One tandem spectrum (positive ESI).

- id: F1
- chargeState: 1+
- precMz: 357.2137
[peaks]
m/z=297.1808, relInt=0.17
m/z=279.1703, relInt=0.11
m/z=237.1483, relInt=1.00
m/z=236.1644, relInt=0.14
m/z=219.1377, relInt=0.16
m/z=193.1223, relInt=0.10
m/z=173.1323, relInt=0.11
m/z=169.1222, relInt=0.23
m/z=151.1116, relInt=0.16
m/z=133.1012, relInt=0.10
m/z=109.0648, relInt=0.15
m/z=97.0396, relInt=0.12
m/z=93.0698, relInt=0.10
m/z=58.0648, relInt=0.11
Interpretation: Best ion formula, uncertain: C16H29N4O5+. The call may need more than this one scan. RT 3.1 min.

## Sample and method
Source given for the study: built environment
MS platform: Q Exactive
Setting: research building
Method: C18 positive ESI Q Exactive Plus
Extract: 50% ethanol
Surface location: door_handle_lab
Material: metal surface swab
Data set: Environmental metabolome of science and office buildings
Tags: built environment
Repository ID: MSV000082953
